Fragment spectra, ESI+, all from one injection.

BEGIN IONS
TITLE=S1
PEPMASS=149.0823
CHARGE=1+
65.0390 14 C5H5+ loss of C2H4N4
67.0295 90 C3H3N2+ loss of C4H6N2
105.0337 12
107.0606 24 C6H7N2+ loss of CH2N2
108.0557 21 C5H6N3+ loss of C2H3N
108.0683 20 C6H8N2+•
121.0287 39
122.0713 40 C6H8N3+ loss of HCN
140.0820 15
149.0823 100 C7H9N4+ precursor
END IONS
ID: C7H9N4+; most likely C7H8N4 as [M+H]+. No structure assigned. (p = 0.84). Retention time: 4.1 min.
Structure candidates for C7H8N4 [M+H]+, most likely first: (2,6-dimethylpyrimidin-4-yl)cyanamide, Cc1cc(NC#N)nc(C)n1 7%; 5,7-dimethyl-[1,2,4]triazolo[1,5-a]pyrimidine, Cc1cc(C)n2ncnc2n1 7%; 5,7-dimethyl-[1,2,4]triazolo[4,3-c]pyrimidine, Cc1cc2nncn2c(C)n1 5%; 5,7-Dimethyl-[1,2,4]triazolo[4,3-a]pyrimidine, Cc1cc(C)n2cnnc2n1 3%; other 78%

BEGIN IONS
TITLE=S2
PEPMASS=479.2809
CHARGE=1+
91.0544 20 C7H7+
106.0651 8 C7H8N+
109.0648 22 C7H9O+
119.0606 8 C7H7N2+
134.0717 8 C7H8N3+
181.0886 8 C13H11N+•
224.1188 31 C14H14N3+
225.1267 21 C14H15N3+•
226.1346 9 C14H16N3+
479.2810 100 C31H35N4O+ precursor
END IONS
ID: C31H35N4O+; most likely C31H34N4O as [M+H]+. No structure assigned. (p = 0.88). Retention time: 4.3 min.

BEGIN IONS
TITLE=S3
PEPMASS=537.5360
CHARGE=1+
259.8066 3
281.2958 26 C18H37N2+
282.2792 100 C18H36NO+
283.2823 8
299.3055 16 C18H39N2O+
320.0288 3
537.5386 5 C34H69N2O2+ precursor
END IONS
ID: Tentatively N-[2-(hexadecanoylamino)ethyl]hexadecanamide, CCCCCCCCCCCCCCCC(=O)NCCNC(=O)CCCCCCCCCCCCCCC or a related isomer (C34H68N2O2, [M+H]+). Class: Fatty Acyls. (p = 0.51). Retention time: 4.6 min.
Structure candidates for C34H68N2O2 [M+H]+, most likely first: N-[2-(hexadecanoylamino)ethyl]hexadecanamide, CCCCCCCCCCCCCCCC(=O)NCCNC(=O)CCCCCCCCCCCCCCC 40%; other 60%

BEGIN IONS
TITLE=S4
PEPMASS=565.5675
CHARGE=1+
281.2956 25 C18H37N2+
282.2793 100 C18H36NO+
283.2825 8
299.3056 19 C18H39N2O+
309.3274 25 C20H41N2+
310.3104 97 C20H40NO+
310.3428 5
311.3155 10
327.3373 21 C20H43N2O+
565.5697 6 C36H73N2O2+ precursor
END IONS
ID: Tentatively N-[2-(hexadecanoylamino)ethyl]octadecanamide, CCCCCCCCCCCCCCCCCC(=O)NCCNC(=O)CCCCCCCCCCCCCCC or a related isomer (C36H72N2O2, [M+H]+). Class: Fatty Acyls. (p = 0.52). Retention time: 4.7 min.
Structure candidates for C36H72N2O2 [M+H]+, most likely first: N-[2-(hexadecanoylamino)ethyl]octadecanamide, CCCCCCCCCCCCCCCCCC(=O)NCCNC(=O)CCCCCCCCCCCCCCC 43%; other 57%

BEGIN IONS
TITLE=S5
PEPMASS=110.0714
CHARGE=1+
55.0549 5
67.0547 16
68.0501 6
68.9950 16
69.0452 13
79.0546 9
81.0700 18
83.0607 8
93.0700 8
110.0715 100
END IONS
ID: The ion is C5H8N3+. Retention time: 4.8 min.

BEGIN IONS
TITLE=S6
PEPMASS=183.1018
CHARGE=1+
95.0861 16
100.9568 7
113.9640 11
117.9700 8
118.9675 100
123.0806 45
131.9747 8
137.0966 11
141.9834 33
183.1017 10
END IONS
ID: The ion is C10H15O3+. Much of the strong signal is not assigned to this ion. Retention time: 5.1 min.

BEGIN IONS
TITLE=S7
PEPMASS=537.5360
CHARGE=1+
281.2958 34 C18H37N2+
282.2793 100 C18H36NO+
283.2838 9
299.3062 31 C18H39N2O+
300.3092 3
537.5328 5 C34H69N2O2+ precursor
END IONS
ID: Tentatively N-[2-(hexadecanoylamino)ethyl]hexadecanamide, CCCCCCCCCCCCCCCC(=O)NCCNC(=O)CCCCCCCCCCCCCCC or a related isomer (C34H68N2O2, [M+H]+). Class: Fatty Acyls. (p = 0.51). Retention time: 5.6 min.
Structure candidates for C34H68N2O2 [M+H]+, most likely first: N-[2-(hexadecanoylamino)ethyl]hexadecanamide, CCCCCCCCCCCCCCCC(=O)NCCNC(=O)CCCCCCCCCCCCCCC 40%; other 60%

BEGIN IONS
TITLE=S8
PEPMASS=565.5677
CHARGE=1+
91.8667 12
281.2939 30
282.2791 100 C18H36NO+
283.2826 9
299.3062 20 C18H39N2O+
309.3275 28 C20H41N2+
310.3104 93 C20H40NO+
311.3142 13
327.3381 15 C20H43N2O+
565.5634 8 C36H73N2O2+ precursor
END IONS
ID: Tentatively N-[2-(hexadecanoylamino)ethyl]octadecanamide, CCCCCCCCCCCCCCCCCC(=O)NCCNC(=O)CCCCCCCCCCCCCCC or a related isomer (C36H72N2O2, [M+H]+). Class: Fatty Acyls. (p = 0.52). Retention time: 5.7 min.
Structure candidates for C36H72N2O2 [M+H]+, most likely first: N-[2-(hexadecanoylamino)ethyl]octadecanamide, CCCCCCCCCCCCCCCCCC(=O)NCCNC(=O)CCCCCCCCCCCCCCC 43%; other 57%

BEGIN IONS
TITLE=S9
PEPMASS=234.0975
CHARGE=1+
73.0288 100 C3H5O2+
80.9483 10
107.9674 11
116.0713 6 C5H10NO2+
188.0919 44 C8H14NO4+ loss of CH2O2
234.0980 17 C9H16NO6+ precursor
END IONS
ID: C9H16NO6+; most likely C9H15NO6 as [M+H]+. No structure assigned. (p = 0.79). Retention time: 5.8 min.
Structure candidates for C9H15NO6 [M+H]+, most likely first: COC(=O)C(O)CC(CC1OCCO1)=NO 10%; 3-[bis(2-carboxyethyl)amino]propanoic acid, O=C(O)CCN(CCC(=O)O)CCC(=O)O 4%; other 86%

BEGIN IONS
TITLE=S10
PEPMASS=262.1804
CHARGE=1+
57.0705 6 C4H9+
58.0658 22 C3H8N+
64.9780 7
65.0284 5
149.0610 6
189.0905 8 C12H13O2+ loss of C4H11N
189.7739 6
262.1806 100 C16H24NO2+ precursor
END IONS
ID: Tentative composition C16H24NO2+. (p = 0.64). Retention time: 5.8 min.
Structure candidates for C16H23NO2 [M+H]+, most likely first: (2,2,6,6-tetramethylpiperidin-4-yl) benzoate, CC1(C)CC(OC(=O)c2ccccc2)CC(C)(C)N1 14%; other 86%

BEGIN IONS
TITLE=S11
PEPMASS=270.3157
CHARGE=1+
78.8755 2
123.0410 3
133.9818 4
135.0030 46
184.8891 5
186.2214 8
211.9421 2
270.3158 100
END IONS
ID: The ion is C18H40N+. Retention time: 5.8 min.

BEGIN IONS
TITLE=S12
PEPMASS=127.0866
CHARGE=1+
59.0609 70 C2H7N2+ loss of C4H4O
68.0498 11 C4H6N+ loss of C2H5NO
69.0338 19 C4H5O+ loss of C2H6N2
70.0656 15 C4H8N+ loss of C2H3NO
84.0445 10 C4H6NO+ loss of C2H5N
85.0479 9
85.0762 30 C4H9N2+ loss of C2H2O
86.0351 11
86.0966 37
127.0867 100 C6H11N2O+ precursor
END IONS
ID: C6H11N2O+; most likely C6H10N2O as [M+H]+. No structure assigned. (p = 0.89). Retention time: 5.8 min.
Structure candidates for C6H10N2O [M+H]+, most likely first: 2,4-dimethyl-4,5-dihydro-1H-pyrimidin-6-one, CC1=NC(C)CC(=O)N1 26%; 2-methyl-1,4,5,6-tetrahydro-1,3-diazepin-7-one, CC1=NCCCC(=O)N1 6%; other 68%

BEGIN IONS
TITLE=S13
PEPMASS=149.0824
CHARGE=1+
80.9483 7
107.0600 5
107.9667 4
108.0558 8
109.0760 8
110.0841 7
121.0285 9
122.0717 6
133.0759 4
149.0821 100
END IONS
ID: The ion is C7H9N4+. Retention time: 5.8 min.

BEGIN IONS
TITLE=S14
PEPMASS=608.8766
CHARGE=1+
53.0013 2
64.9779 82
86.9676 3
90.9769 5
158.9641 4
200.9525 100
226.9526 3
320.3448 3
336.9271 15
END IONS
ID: Reads as inorganic or metal-containing ion. (p = 0.80). Retention time: 5.9 min.

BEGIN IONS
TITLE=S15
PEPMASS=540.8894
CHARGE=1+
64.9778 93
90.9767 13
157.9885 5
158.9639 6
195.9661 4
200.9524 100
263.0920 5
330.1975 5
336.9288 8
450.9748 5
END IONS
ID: Reads as inorganic or metal-containing ion. (p = 0.80). Retention time: 5.9 min.

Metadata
Acquired on: Q Exactive
Sample metadata: run type: blank
Dataset: Cheese culture extracts 20190516
